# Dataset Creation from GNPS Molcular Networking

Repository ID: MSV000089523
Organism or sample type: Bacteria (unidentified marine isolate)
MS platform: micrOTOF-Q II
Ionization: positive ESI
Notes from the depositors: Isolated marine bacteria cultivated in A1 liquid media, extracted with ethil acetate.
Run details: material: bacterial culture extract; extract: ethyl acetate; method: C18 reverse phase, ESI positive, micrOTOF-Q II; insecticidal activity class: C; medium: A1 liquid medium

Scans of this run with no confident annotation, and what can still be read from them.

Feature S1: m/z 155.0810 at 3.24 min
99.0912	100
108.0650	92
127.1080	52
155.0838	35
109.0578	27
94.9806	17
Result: Ion formula probably C7H11N2O2+. Much of the strong signal is not assigned to this ion.

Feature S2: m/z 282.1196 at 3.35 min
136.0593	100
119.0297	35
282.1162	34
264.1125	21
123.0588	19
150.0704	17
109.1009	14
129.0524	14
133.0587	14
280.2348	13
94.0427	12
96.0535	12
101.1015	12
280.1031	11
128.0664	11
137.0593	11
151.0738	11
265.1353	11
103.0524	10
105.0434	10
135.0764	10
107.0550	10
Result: Ion C11H16N5O4+, likely [M+H]+ of C11H15N5O4; structure open. Estimated probability 0.87.
Candidates for C11H15N5O4 [M+H]+, with the chance of each: 3'-O-Methyladenosine, COC1C(CO)OC(n2cnc3c(N)ncnc32)C1O (0.06); CC1(CO)OC(n2cnc3c(N)ncnc32)C(O)C1O (0.04); something else (0.90)
Peak assignments: 96.0535 = C4H6N3+; 103.0524 = C8H7+; 105.0434 = C6H5N2+; 109.1009 = C8H13+; 135.0764 = C4H11N2O3+; 137.0593 = C8H9O2+; 282.1162 = precursor

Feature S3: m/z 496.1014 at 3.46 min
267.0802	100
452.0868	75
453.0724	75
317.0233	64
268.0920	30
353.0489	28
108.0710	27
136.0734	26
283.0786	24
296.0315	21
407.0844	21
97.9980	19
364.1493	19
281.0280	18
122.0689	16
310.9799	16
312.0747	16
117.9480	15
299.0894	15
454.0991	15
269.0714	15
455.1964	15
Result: No confident match or formula.

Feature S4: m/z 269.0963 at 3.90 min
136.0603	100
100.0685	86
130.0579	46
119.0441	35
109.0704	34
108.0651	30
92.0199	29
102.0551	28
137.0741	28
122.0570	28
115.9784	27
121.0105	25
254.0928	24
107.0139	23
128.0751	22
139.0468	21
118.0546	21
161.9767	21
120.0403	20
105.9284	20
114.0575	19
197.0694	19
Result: Losses from the precursor: C2H8NO4P to 128.0751. Low-mass fragments fit 102.0551 C4H8NO2+.

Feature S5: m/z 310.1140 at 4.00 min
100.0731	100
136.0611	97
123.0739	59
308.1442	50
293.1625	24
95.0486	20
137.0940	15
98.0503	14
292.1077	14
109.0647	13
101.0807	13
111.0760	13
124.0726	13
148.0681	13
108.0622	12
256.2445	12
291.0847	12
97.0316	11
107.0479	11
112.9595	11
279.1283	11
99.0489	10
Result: No confident match or formula.

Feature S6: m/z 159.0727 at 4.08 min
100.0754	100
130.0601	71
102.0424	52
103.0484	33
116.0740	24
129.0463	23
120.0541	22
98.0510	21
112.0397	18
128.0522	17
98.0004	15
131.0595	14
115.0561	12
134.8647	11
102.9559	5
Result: Low-mass fragments fit 103.0484 C3H7N2O2+.

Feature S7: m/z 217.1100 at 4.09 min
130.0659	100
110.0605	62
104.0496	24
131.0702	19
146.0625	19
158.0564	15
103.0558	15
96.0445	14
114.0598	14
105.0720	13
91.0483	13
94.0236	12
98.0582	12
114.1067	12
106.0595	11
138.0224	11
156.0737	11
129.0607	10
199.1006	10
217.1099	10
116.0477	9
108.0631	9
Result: Ranked ion formulas (unconfirmed): C11H13N4O+ 0.14.

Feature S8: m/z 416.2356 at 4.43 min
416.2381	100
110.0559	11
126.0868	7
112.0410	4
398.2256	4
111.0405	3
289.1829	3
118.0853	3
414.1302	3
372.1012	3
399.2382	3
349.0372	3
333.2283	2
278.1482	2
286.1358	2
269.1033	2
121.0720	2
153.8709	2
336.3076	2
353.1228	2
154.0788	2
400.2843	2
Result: Losses from the precursor: H2O to 398.2256. Low-mass fragments fit 118.0853 C5H12NO2+.

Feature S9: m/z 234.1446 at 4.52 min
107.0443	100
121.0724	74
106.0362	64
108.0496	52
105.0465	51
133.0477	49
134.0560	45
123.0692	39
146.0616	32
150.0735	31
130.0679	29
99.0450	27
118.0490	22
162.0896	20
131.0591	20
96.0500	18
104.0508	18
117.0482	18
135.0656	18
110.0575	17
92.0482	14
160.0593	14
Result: Low-mass fragments fit 118.0490 C4H8NO3+. Ranked ion formulas (unconfirmed): C9H20N3O4+ 0.09.

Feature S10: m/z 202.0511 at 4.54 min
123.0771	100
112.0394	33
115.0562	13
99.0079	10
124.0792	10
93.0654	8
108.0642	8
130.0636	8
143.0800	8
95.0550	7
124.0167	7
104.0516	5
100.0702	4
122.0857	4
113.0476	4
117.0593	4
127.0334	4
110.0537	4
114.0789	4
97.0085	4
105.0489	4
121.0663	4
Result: Low-mass fragments fit 112.0394 C5H6NO2+, 99.0079 C4H3O3+.

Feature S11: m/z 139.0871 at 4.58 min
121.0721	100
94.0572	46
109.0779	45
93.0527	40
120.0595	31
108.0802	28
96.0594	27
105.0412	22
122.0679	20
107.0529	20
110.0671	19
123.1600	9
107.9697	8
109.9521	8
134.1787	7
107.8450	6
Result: Ion formula C7H11N2O+; adduct and structure open. A better scan would help confirm this. Much of the strong signal is not assigned to this ion.

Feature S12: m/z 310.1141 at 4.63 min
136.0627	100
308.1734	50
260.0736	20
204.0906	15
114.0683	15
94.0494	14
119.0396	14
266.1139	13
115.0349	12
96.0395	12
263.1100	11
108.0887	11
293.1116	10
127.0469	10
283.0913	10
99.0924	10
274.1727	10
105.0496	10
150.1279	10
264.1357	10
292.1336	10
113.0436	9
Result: Low-mass fragments fit 150.1279 C10H16N+, 99.0924 C5H11N2+.

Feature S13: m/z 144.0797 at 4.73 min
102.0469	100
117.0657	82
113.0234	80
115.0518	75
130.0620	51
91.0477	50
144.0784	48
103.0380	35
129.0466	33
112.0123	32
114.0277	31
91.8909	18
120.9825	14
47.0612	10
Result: Ion formula probably C10H10N+. A better scan would help confirm this. Much of the strong signal is not assigned to this ion.

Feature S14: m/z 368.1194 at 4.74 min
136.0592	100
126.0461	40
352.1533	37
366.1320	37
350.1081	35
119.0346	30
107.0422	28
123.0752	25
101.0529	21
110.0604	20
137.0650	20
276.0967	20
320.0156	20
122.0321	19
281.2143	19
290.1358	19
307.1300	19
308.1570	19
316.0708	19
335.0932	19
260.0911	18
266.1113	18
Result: Losses from the precursor: H2O to 350.1081.

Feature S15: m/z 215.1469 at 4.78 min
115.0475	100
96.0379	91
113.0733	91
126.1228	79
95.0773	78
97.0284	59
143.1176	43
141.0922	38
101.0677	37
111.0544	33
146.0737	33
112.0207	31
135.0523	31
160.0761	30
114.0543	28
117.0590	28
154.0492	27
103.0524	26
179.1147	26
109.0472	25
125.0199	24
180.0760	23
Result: Unassigned.
